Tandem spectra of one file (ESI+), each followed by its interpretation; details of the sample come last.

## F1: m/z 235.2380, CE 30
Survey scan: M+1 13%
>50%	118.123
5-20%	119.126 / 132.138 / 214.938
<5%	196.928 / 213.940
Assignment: Best ion formula, uncertain: C12H31N2O2+. The call may need more than this one scan. Eluted at 2.1 min.
Peak formulas, by exact mass: m/z 132.138 C7H18NO+ (C5H13NO lost) | m/z 118.123 C6H16NO+ (C6H15NO lost)

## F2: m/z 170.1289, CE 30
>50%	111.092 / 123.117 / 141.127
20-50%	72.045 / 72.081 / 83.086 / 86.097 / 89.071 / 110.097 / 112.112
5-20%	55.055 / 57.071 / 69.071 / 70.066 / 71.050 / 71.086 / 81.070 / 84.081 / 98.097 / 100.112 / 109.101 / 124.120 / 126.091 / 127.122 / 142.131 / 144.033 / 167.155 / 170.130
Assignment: Best ion formula, uncertain: C8H16N3O+. The spectrum may be mixed. Eluted at 2.0 min.
Peak formulas, by exact mass: m/z 170.130 C8H16N3O+ (precursor) | m/z 126.091 C7H12NO+ (CH4N2 lost) | m/z 112.112 C7H14N+ (CH2N2O lost) | m/z 111.092 C6H11N2+ (C2H5NO lost) | m/z 110.097 C7H12N+ (CH4N2O lost) | m/z 100.112 C6H14N+ (C2H2N2O lost) | m/z 98.097 C6H12N+ (C2H4N2O lost) | m/z 89.071 C3H9N2O+ (C5H7N lost) | m/z 86.097 C5H12N+ (C3H4N2O lost) | m/z 84.081 C5H10N+ (C3H6N2O lost) | m/z 83.086 C6H11+ (C2H5N3O lost) | m/z 81.070 C6H9+ (C2H7N3O lost) | m/z 72.081 C4H10N+ (C4H6N2O lost) | m/z 72.045 C3H6NO+ (C5H10N2 lost) | m/z 71.086 C5H11+ (C3H5N3O lost) | m/z 71.050 C4H7O+ (C4H9N3 lost) | m/z 70.066 C4H8N+ (C4H8N2O lost) | m/z 69.071 C5H9+ (C3H7N3O lost) | m/z 57.071 C4H9+ (C4H7N3O lost) | m/z 55.055 C4H7+ (C4H9N3O lost)

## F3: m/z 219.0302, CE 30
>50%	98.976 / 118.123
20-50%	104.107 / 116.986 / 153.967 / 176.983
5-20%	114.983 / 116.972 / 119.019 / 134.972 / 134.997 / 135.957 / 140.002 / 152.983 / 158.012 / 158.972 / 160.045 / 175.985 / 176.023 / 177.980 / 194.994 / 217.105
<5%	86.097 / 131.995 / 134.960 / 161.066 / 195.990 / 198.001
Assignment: No annotation. The spectrum may be mixed. Eluted at 2.1 min.

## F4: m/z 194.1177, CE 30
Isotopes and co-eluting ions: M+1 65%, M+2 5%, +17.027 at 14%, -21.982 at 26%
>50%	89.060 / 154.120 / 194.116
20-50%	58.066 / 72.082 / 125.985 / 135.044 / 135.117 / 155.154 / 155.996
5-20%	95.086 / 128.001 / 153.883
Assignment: Losses from the precursor: C3H9N to 135.044. Fragments with one fitting formula: 135.117 C10H15+, 95.086 C7H11+, 89.060 C4H9O2+, 72.082 C4H10N+. Commonly read as 89.060 (polyethylene glycol unit), though other structures fit. Eluted at 2.1 min.

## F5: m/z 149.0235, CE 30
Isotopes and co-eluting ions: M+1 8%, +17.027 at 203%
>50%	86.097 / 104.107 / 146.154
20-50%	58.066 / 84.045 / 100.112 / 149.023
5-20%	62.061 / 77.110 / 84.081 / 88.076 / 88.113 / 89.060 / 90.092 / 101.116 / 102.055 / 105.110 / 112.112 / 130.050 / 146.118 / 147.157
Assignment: Fragments with one fitting formula: 102.055 C4H8NO2+, 84.045 C4H6NO+. Commonly read as 84.045 (glutamate or glutamine fragment), though other structures fit. Eluted at 2.0 min.

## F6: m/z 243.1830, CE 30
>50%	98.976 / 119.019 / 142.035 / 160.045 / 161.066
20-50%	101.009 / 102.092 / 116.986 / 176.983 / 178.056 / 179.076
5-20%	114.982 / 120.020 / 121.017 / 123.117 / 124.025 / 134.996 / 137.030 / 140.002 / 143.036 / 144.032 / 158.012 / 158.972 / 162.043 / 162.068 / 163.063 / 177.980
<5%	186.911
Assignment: Fragments with one fitting formula: 123.117 C9H15+, 102.092 C5H12NO+. The spectrum may be mixed. Eluted at 1.9 min.

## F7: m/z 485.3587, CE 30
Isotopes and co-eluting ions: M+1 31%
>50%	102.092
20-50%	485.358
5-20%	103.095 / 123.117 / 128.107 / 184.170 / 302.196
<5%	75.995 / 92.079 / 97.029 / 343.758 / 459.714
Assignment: [M+H]+ of C26H48N2O6, probably CC1(C)CC(OC(=O)CCC(=O)OC2CC(C)(C)N(CCO)C(C)(C)C2)CC(C)(C)N1CCO. Class: Piperidines. Eluted at 1.9 min.
Peak formulas, by exact mass: m/z 485.358 C26H49N2O6+ (precursor) | m/z 184.170 C11H22NO+ from *C1CC(C)(C)N(CCO)C(C)(C)C1 | m/z 128.107 C7H14NO+ | m/z 123.117 C9H15+ | m/z 102.092 C5H12NO+
Possible structures for C26H48N2O6 [M+H]+ (probability): CC1(C)CC(OC(=O)CCC(=O)OC2CC(C)(C)N(CCO)C(C)(C)C2)CC(C)(C)N1CCO (71%) | CCON1C(C)(C)CC(OC(=O)CCC(=O)OC2CC(C)(C)N(OCC)C(C)(C)C2)CC1(C)C (4%) | none of these (25%)

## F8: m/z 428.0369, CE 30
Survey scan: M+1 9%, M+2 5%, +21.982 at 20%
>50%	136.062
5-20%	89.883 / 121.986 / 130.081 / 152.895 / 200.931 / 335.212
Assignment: [M+H]+ of C10H15N5O10P2; a weak lead is Adenosine 3',5'-diphosphate, Nc1ncnc2c1ncn2C1OC(COP(=O)(O)O)C(OP(=O)(O)O)C1O or something close to it. Eluted at 2.0 min.
Possible structures for C10H15N5O10P2 [M+H]+ (probability): Adenosine 5'-diphosphate, Nc1ncnc2c1ncn2C1OC(COP(=O)(O)OP(=O)(O)O)C(O)C1O (30%) | Adenosine 3',5'-diphosphate, Nc1ncnc2c1ncn2C1OC(COP(=O)(O)O)C(OP(=O)(O)O)C1O (6%) | adenosine-2'-5'-diphosphate, Nc1ncnc2c1ncn2C1OC(COP(=O)(O)O)C(O)C1OP(=O)(O)O (4%) | none of these (60%)

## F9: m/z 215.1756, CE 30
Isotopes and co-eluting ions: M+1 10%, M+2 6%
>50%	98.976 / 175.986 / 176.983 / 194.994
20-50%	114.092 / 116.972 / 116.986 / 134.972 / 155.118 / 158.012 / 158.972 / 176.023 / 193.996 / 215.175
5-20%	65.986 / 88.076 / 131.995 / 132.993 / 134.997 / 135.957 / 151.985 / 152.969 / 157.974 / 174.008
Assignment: Fragments with one fitting formula: 114.092 C6H12NO+, 88.076 C4H10NO+. Eluted at 1.9 min.

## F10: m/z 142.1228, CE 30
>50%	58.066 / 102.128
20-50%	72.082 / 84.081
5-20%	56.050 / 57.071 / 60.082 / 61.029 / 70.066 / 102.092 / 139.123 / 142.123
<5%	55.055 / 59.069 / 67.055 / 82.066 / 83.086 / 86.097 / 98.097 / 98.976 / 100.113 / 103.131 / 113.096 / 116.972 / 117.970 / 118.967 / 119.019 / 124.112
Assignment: Likely formula C8H15NO ([M+H]+, ion C8H16NO+). The spectrum may be mixed. Eluted at 2.1 min.
Peak formulas, by exact mass: m/z 142.123 C8H16NO+ (precursor) | m/z 102.092 C5H12NO+ (C3H4 lost) | m/z 86.097 C5H12N+ (C3H4O lost) | m/z 84.081 C5H10N+ (C3H6O lost) | m/z 72.082 C4H10N+ (C4H6O lost) | m/z 70.066 C4H8N+ (C4H8O lost) | m/z 60.082 C3H10N+ (C5H6O lost) | m/z 58.066 C3H8N+ (C5H8O lost) | m/z 57.071 C4H9+ (C4H7NO lost) | m/z 56.050 C3H6N+ (C5H10O lost)

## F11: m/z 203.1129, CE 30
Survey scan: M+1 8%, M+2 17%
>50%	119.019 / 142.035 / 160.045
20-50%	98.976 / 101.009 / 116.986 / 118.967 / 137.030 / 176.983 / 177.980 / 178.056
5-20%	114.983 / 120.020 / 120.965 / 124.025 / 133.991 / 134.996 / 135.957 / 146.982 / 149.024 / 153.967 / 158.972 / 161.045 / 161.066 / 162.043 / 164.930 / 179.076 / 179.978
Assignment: Losses from the precursor: C3H6 to 161.066. Eluted at 2.0 min.

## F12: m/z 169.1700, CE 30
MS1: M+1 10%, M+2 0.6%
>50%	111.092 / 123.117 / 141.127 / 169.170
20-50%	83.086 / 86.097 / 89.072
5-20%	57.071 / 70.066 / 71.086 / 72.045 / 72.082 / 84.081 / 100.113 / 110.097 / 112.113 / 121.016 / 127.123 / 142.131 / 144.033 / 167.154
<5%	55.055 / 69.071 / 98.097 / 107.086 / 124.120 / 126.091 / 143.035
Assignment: Best ion formula, uncertain: C10H21N2+. Eluted at 2.0 min.
Peak formulas, by exact mass: m/z 169.170 C10H21N2+ (precursor) | m/z 127.123 C7H15N2+ (C3H6 lost) | m/z 123.117 C9H15+ (CH6N2 lost) | m/z 112.113 C7H14N+ (C3H7N lost) | m/z 111.092 C6H11N2+ (C4H10 lost) | m/z 110.097 C7H12N+ (C3H9N lost) | m/z 100.113 C6H14N+ (C4H7N lost) | m/z 98.097 C6H12N+ (C4H9N lost) | m/z 86.097 C5H12N+ (C5H9N lost) | m/z 84.081 C5H10N+ (C5H11N lost) | m/z 83.086 C6H11+ (C4H10N2 lost) | m/z 72.082 C4H10N+ (C6H11N lost) | m/z 71.086 C5H11+ (C5H10N2 lost) | m/z 70.066 C4H8N+ (C6H13N lost) | m/z 69.071 C5H9+ (C5H12N2 lost) | m/z 57.071 C4H9+ (C6H12N2 lost) | m/z 55.055 C4H7+ (C6H14N2 lost)

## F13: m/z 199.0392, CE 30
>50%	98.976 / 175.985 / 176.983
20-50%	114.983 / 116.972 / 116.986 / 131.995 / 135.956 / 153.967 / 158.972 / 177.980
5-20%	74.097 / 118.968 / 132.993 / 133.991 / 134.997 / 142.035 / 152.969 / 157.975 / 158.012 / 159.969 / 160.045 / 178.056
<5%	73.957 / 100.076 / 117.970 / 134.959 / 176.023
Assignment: Reads as inorganic or metal-containing ion. The spectrum may be mixed. Eluted at 1.9 min.

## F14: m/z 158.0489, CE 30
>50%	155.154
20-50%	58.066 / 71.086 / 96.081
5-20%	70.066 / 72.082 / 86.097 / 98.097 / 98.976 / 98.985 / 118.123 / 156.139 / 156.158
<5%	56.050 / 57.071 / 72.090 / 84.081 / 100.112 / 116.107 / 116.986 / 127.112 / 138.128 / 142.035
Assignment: Unassigned. The spectrum may be mixed. Eluted at 1.9 min.

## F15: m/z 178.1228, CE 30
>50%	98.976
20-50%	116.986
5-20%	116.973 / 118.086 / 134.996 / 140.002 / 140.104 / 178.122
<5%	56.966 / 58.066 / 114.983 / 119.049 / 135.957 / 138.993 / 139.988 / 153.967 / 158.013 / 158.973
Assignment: Best ion formula, uncertain: C11H16NO+. The call may need more than this one scan. Much of the strong signal is not assigned to this ion. The spectrum may be mixed. Eluted at 1.9 min.

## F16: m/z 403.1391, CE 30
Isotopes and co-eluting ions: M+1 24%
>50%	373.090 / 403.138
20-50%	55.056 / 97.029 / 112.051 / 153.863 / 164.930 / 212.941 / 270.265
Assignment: Best ion formula, uncertain: C21H23O8+. A better scan would help confirm this. Eluted at 2.1 min.

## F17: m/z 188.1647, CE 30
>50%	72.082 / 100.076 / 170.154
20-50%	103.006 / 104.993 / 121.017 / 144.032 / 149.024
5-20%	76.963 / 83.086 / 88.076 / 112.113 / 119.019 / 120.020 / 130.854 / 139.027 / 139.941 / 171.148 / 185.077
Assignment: Best ion formula, uncertain: C10H22NO2+. The spectrum may be mixed. Eluted at 1.9 min.
Peak formulas, by exact mass: m/z 170.154 C10H20NO+ (H2O lost) | m/z 112.113 C7H14N+ (C3H8O2 lost) | m/z 100.076 C5H10NO+ (C5H12O lost) | m/z 88.076 C4H10NO+ (C6H12O lost) | m/z 83.086 C6H11+ (C4H11NO2 lost) | m/z 72.082 C4H10N+ (C6H12O2 lost)

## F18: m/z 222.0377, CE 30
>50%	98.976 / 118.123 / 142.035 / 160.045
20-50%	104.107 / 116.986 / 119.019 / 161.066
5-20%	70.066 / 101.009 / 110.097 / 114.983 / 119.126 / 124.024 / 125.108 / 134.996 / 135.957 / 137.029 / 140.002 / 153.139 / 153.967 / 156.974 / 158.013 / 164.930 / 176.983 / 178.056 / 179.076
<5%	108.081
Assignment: Fragments with one fitting formula: 70.066 C4H8N+. The spectrum may be mixed. Eluted at 2.1 min.

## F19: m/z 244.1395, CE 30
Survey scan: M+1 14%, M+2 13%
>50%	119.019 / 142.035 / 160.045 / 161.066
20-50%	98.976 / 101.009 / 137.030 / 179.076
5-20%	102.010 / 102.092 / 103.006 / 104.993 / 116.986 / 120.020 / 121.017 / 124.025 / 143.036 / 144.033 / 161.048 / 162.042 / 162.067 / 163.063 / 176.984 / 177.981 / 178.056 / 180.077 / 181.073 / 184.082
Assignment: Unassigned. Eluted at 1.9 min.

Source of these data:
Organism or sample type: Homo sapiens
Acquired on: Thermo Q Exactive Orbitrap
Genotype: IFITM3 overexpression
Strain: THP1
Material: cultured cells
Sample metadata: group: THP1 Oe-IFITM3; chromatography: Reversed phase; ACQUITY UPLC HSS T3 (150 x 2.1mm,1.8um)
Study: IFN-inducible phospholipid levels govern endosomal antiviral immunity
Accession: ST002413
